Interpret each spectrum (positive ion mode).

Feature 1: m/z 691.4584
(57.0704 5493) C4H9+,(73.0650 207),(74.9105 135),(83.0856 140),(87.0442 3078) C4H7O2+,(89.0598 9999) C4H9O2+,(95.0859 214),(97.1015 159),(117.0908 149),(121.0645 2149) C8H9O+,(131.0702 668) C6H11O3+,(133.0854 4321) C6H13O3+,(135.0805 176),(135.1162 141),(147.0801 1154) C10H11O+,(149.0960 760) C10H13O+,(163.1110 256),(165.0904 1251) C10H13O2+,(175.0960 138),(177.1116 496) C8H17O4+,(184.0732 560),(191.1070 161),(233.1892 3354) C16H25O+,(259.2045 153),(275.2341 174),(277.2146 2946),(550.4897 1372),(598.8974 143)
Which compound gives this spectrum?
Tentatively Octoxynol-11, CC(C)(C)CC(C)(C)c1ccc(OCCOCCOCCOCCOCCOCCOCCOCCOCCOCCOCCO)cc1 (C36H66O12, [M+H]+). Class: Benzene and substituted derivatives. (p = 0.53). RT 1194 s.
Structure candidates for C36H66O12 [M+H]+, most likely first: 53% Octoxynol-11, CC(C)(C)CC(C)(C)c1ccc(OCCOCCOCCOCCOCCOCCOCCOCCOCCOCCOCCO)cc1; 5% CCCCCCCCc1ccc(OCCOCCOCCOCCOCCOCCOCCOCCOCCOCCOCCO)cc1; 42% not listed

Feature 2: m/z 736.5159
(57.0704 4118) C4H9+,(87.0442 2180) C4H7O2+,(89.0598 9999) C4H9O2+,(90.0631 222),(117.0906 118),(121.0646 1501) C8H9O+,(122.0678 122),(130.0861 113),(131.0696 444) C6H11O3+,(133.0854 5937) C6H13O3+,(134.0889 144),(147.0795 1194) C10H11O+,(149.0954 437) C10H13O+,(165.0901 1240) C10H13O2+,(166.0931 140),(167.1067 178),(175.0966 132),(177.1117 1179) C8H17O4+,(191.1065 265),(209.1168 206),(211.1318 138),(233.1887 2619),(234.1929 211),(259.2049 185),(275.2377 181),(277.2149 2861) C18H29O2+,(278.2189 482),(534.1068 131)
Best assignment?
Tentative composition C38H74NO12+. (p = 0.57). RT 1194 s.
Structure candidates for C38H70O12 [M+NH4]+, most likely first: 17% CCOCCOCCOCCOCCOCCOCCOCCOCCOCCOCCOCCOc1ccc(C(C)(C)CC(C)(C)C)cc1 (in silico); 83% not listed

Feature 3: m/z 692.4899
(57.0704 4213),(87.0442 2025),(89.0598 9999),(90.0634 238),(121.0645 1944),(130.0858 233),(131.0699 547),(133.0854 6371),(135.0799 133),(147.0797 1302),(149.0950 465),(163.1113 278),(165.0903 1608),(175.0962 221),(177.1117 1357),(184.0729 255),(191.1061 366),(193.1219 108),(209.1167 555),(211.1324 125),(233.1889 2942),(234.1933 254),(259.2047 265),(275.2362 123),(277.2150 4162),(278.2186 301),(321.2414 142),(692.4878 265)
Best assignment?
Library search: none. Formula: undetermined. By mass alone: 131.0699 C6H11O3+, 121.0645 C8H9O+, 89.0598 C4H9O2+, 87.0442 C4H7O2+, 57.0704 C4H9+. Commonly read as 89.0598 (polyethylene glycol unit), though other structures fit. RT 1200 s.

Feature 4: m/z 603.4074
(55.0548 710) C4H7+,(57.0704 5405) C4H9+,(67.0546 954) C5H7+,(69.0703 1533) C5H9+,(71.0858 480) C5H11+,(81.0701 1660) C6H9+,(83.0857 1587) C6H11+,(87.0442 1772) C4H7O2+,(89.0598 9999) C4H9O2+,(93.0698 452) C7H9+,(95.0856 2425) C7H11+,(97.1012 1455) C7H13+,(107.0854 402) C8H11+,(109.1011 1299) C8H13+,(111.1169 573) C8H15+,(121.0644 2328) C8H9O+,(121.1008 765) C9H13+,(123.1165 453) C9H15+,(133.0854 4836) C6H13O3+,(135.1161 903) C10H15+,(147.0797 1069) C10H11O+,(149.0959 393),(149.1318 567) C11H17+,(165.0903 1608) C10H13O2+,(177.1115 616) C8H17O4+,(233.1891 3733) C16H25O+,(265.2534 524) C18H33O+,(277.2150 3020) C18H29O2+
Which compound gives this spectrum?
Tentative composition C32H59O10+. (p = 0.77). RT 1204 s.

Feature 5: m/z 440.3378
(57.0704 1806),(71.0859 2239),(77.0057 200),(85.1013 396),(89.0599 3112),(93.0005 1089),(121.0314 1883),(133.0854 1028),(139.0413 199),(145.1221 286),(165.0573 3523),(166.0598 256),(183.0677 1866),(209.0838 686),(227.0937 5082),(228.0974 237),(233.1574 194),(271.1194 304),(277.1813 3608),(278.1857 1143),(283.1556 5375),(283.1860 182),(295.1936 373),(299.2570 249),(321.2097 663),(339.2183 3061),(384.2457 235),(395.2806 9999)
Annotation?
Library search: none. Formula: undetermined. By mass alone: 89.0599 C4H9O2+, 71.0859 C5H11+, 57.0704 C4H9+. Commonly read as 89.0599 (polyethylene glycol unit), though other structures fit. RT 1206 s.

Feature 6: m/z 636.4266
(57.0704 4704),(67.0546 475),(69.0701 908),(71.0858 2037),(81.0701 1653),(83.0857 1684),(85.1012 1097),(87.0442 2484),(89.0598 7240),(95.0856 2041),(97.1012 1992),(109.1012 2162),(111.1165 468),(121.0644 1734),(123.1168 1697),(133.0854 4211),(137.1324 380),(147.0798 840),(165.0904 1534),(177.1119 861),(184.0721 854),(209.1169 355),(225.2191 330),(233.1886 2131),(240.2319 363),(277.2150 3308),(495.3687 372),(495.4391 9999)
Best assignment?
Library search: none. Tentative formulas, best first: C32H62NO11+ (95% of fragment height). By mass alone: 123.1168 C9H15+, 121.0644 C8H9O+, 109.1012 C8H13+, 97.1012 C7H13+, 95.0856 C7H11+, 89.0598 C4H9O2+, 87.0442 C4H7O2+, 85.1012 C6H13+, 83.0857 C6H11+, 81.0701 C6H9+, 71.0858 C5H11+, 69.0701 C5H9+, 57.0704 C4H9+. Commonly read as 89.0598 (polyethylene glycol unit), though other structures fit. RT 1207 s.

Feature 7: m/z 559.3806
(57.0704 5473) C4H9+,(87.0442 1337) C4H7O2+,(89.0598 9999) C4H9O2+,(93.0697 108),(121.0644 2951) C8H9O+,(130.0859 123),(133.0853 4992) C6H13O3+,(147.0797 1296) C10H11O+,(149.0956 367),(163.1114 226),(165.0904 1970) C10H13O2+,(177.1111 652) C8H17O4+,(177.1257 212),(191.1062 141),(193.1227 109),(209.1162 233),(214.8606 105),(233.1889 3474) C16H25O+,(233.2115 162),(259.2028 125),(277.2147 2978),(495.8707 117),(524.1641 120)
Annotation?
[M+H]+ of C30H54O9, probably Anapoe-X-114, CC(C)(C)CC(C)(C)c1ccc(OCCOCCOCCOCCOCCOCCOCCOCCO)cc1. Class: Benzene and substituted derivatives. (p = 0.70). RT 1209 s.
Structure candidates for C30H54O9 [M+H]+, most likely first: 70% Anapoe-X-114, CC(C)(C)CC(C)(C)c1ccc(OCCOCCOCCOCCOCCOCCOCCOCCO)cc1; 30% not listed

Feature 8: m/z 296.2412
(57.0707 541) C4H9+,(59.0497 9999) C3H7O+,(117.0908 3982) C6H13O2+,(166.0002 541),(175.1316 688),(251.1835 1075)
Best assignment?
Ion C14H34NO5+, likely [M+NH4]+ of C14H30O5; structure open. (p = 0.71). RT 1215 s.
Structure candidates for C14H30O5 [M+NH4]+, most likely first: 27% CCOCC(C)OCC(C)OCC(C)OCC(C)O; 8% 2-[2-[2-(2-ethoxypropoxy)propoxy]propoxy]propan-1-ol, CCOC(C)COC(C)COC(C)COC(C)CO; 3% CCOCCCOCCCOCCCOCCCO (in silico); 62% not listed

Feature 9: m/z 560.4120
(57.0704 4697) C4H9+,(58.0737 513),(87.0442 1304) C4H7O2+,(89.0599 9999),(90.0631 711),(121.0646 2549) C8H9O+,(122.0679 481),(130.0857 156),(131.0698 184),(133.0854 6352),(134.0886 553),(147.0797 1067) C10H11O+,(149.0959 365),(165.0903 2605) C10H13O2+,(166.0937 173),(167.1062 121),(177.1113 1493),(191.1053 177),(209.1165 980) C12H17O3+,(233.1889 2386) C16H25O+,(234.1928 858),(277.2149 3257) C18H29O2+,(278.2182 991),(315.1779 120),(321.2397 160),(403.2297 545),(515.3566 120),(560.4104 306) C30H58NO8+ precursor
What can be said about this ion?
Tentatively CCOCCOCCOCCOCCOCCOCCOCCOc1ccc(C(C)(C)CC(C)(C)C)cc1 (C30H54O8, [M+NH4]+). (p = 0.55). RT 1216 s.
Structure candidates for C30H54O8 [M+NH4]+, most likely first: 55% CCOCCOCCOCCOCCOCCOCCOCCOc1ccc(C(C)(C)CC(C)(C)C)cc1; 45% not listed

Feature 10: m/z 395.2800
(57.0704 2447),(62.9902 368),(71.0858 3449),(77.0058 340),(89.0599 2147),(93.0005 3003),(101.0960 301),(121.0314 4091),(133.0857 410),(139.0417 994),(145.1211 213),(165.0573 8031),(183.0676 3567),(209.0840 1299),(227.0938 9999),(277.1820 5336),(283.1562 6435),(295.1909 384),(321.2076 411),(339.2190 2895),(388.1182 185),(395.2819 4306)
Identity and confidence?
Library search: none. Tentative formulas, best first: C20H43O5S+ (88% of fragment height). Precursor loses C4H8 to 339.2190. By mass alone: 89.0599 C4H9O2+, 71.0858 C5H11+, 57.0704 C4H9+. Commonly read as 89.0599 (polyethylene glycol unit), though other structures fit. RT 1216 s.

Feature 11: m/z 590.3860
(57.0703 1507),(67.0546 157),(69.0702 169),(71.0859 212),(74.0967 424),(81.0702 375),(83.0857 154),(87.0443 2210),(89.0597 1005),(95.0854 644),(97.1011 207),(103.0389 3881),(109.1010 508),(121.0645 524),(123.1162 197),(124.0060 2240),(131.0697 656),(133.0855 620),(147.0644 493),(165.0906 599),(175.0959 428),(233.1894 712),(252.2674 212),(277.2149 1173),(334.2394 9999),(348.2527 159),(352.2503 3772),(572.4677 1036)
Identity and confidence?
Tentative composition C30H56NO10+. A better scan would help confirm this. RT 1218 s.

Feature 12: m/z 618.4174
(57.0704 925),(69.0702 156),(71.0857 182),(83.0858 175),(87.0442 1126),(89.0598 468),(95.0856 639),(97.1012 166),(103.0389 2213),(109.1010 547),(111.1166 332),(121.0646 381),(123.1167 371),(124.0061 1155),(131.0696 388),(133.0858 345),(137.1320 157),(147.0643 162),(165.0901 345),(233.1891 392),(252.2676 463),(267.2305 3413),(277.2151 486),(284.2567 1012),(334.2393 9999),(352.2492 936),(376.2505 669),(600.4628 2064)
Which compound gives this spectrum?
The ion is C32H60NO10+. A better scan would help confirm this. RT 1220 s.

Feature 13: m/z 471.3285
(57.0704 5239) C4H9+,(67.9094 176),(67.9144 240),(87.0443 339),(89.0598 9999),(93.0699 209),(121.0644 5410) C8H9O+,(133.0854 5488),(147.0796 1081) C10H11O+,(150.8884 191),(165.0905 3296) C10H13O2+,(177.1115 770),(209.1159 450),(233.1894 2915) C16H25O+,(277.2152 3110) C18H29O2+,(359.2020 229),(365.1881 228)
Identity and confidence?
[M+H]+ of C26H46O7, probably CC(C)(C)CC(C)(C)c1ccc(OCCOCCOCCOCCOCCOCCO)cc1. Class: Benzene and substituted derivatives. (p = 0.77). RT 1220 s.
Structure candidates for C26H46O7 [M+H]+, most likely first: 77% CC(C)(C)CC(C)(C)c1ccc(OCCOCCOCCOCCOCCOCCO)cc1; 23% not listed

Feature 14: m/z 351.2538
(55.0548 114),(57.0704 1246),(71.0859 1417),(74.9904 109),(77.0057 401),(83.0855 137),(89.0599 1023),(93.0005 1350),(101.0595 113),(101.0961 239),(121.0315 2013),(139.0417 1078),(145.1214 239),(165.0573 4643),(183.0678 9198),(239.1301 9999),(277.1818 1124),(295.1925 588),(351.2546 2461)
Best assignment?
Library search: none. Tentative formulas, best first: C18H39O4S+ (98% of fragment height). The first would be C18H38O4S as [M+H]+. Assuming C18H39O4S+: assigned ions: 295.1925 C14H31O4S+, 277.1818 C14H29O3S+, 239.1301 C10H23O4S+, 183.0678 C6H15O4S+, 165.0573 C6H13O3S+, 139.0417 C4H11O3S+, 121.0315 C4H9O2S+, 93.0005 C2H5O2S+, 77.0057 C2H5OS+, 71.0859 C5H11+, 57.0704 C4H9+. RT 1221 s.

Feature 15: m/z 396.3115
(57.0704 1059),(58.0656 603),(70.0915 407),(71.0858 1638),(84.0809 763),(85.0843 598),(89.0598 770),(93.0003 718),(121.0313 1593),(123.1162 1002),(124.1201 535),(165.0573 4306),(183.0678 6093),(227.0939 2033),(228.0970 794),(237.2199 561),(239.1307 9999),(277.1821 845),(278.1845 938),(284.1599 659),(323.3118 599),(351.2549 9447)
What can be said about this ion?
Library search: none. Formula: undetermined. Precursor loses C2H7N to 351.2549. By mass alone: 123.1162 C9H15+, 89.0598 C4H9O2+, 84.0809 C5H10N+, 71.0858 C5H11+, 58.0656 C3H8N+, 57.0704 C4H9+. RT 1222 s.

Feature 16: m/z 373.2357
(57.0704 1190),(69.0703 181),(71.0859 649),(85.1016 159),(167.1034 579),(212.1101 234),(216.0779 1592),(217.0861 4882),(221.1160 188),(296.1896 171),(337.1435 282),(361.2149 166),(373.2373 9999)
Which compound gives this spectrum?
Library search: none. Tentative formulas, best first: C23H33O4+ (67% of fragment height). Assuming C23H33O4+: fragment formulas: 217.0861 C13H13O3+, 71.0859 C5H11+, 57.0704 C4H9+. RT 1222 s.

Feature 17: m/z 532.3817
(57.0704 4326) C4H9+,(87.0443 879) C4H7O2+,(89.0598 9999),(121.0646 3330) C8H9O+,(133.0854 6816),(147.0803 965) C10H11O+,(149.0960 262),(163.1111 212),(165.0901 3449) C10H13O2+,(177.1113 1461),(191.1057 248),(209.1168 1345) C12H17O3+,(221.1390 179),(233.1891 2622) C16H25O+,(277.2148 4985),(286.0914 193),(359.2053 707) C18H31O7+,(403.2317 706) C20H35O8+
Which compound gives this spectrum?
[M+NH4]+ of C28H50O8, probably CC(C)(C)CC(C)(C)c1ccc(OCCOCCOCCOCCOCCOCCOCCO)cc1. (p = 0.78). RT 1225 s.
Structure candidates for C28H50O8 [M+NH4]+, most likely first: 78% CC(C)(C)CC(C)(C)c1ccc(OCCOCCOCCOCCOCCOCCOCCO)cc1; 22% not listed

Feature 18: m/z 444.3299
(57.0704 4665) C4H9+,(87.0443 365),(89.0598 9999),(121.0645 6196) C8H9O+,(133.0854 8739),(147.0797 973) C10H11O+,(149.0953 177),(163.1114 231),(165.0903 7138) C10H13O2+,(177.1113 1921),(190.9822 164),(209.1164 3076) C12H17O3+,(227.1266 849) C12H19O4+,(233.1891 2590) C16H25O+,(271.1526 673) C14H23O5+,(277.2148 3510),(315.1789 6323) C16H27O6+,(423.3418 157),(427.3031 291)
Which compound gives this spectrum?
[M+NH4]+ of C24H42O6, probably CC(C)(C)CC(C)(C)c1ccc(OCCOCCOCCOCCOCCO)cc1. Class: Benzene and substituted derivatives. (p = 0.77). RT 1225 s.
Structure candidates for C24H42O6 [M+NH4]+, most likely first: 77% CC(C)(C)CC(C)(C)c1ccc(OCCOCCOCCOCCOCCO)cc1; 23% not listed

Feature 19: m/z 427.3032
(57.0704 5468) C4H9+,(67.9129 234),(87.0439 148),(89.0599 9999),(93.0698 174),(121.0285 196),(121.0646 7563) C8H9O+,(130.0865 155),(133.0854 4655),(147.0798 1096) C10H11O+,(165.0905 5024) C10H13O2+,(177.1115 703),(191.9164 151),(209.1165 1171) C12H17O3+,(225.8126 131),(227.1259 226),(230.9879 171),(233.1892 2549) C16H25O+,(277.2144 1677),(315.1798 770) C16H27O6+
What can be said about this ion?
Tentatively CC(C)(C)CC(C)(C)c1ccc(OCCOCCOCCOCCOCCO)cc1 (C24H42O6, [M+H]+). Class: Benzene and substituted derivatives. (p = 0.69). RT 1225 s.
Structure candidates for C24H42O6 [M+H]+, most likely first: 69% CC(C)(C)CC(C)(C)c1ccc(OCCOCCOCCOCCOCCO)cc1; 31% not listed

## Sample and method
Organism or sample type: Polaribacter dokdonensis
Mass spectrometer: Q Exactive Plus
Preparation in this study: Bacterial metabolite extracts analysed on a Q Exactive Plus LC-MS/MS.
Setting: Wadden Sea isolate
Material: bacterial metabolite extract
Dataset: microbeMASST submission MPI Bremen
Tags: Bacteria, Metabolite extract
Repository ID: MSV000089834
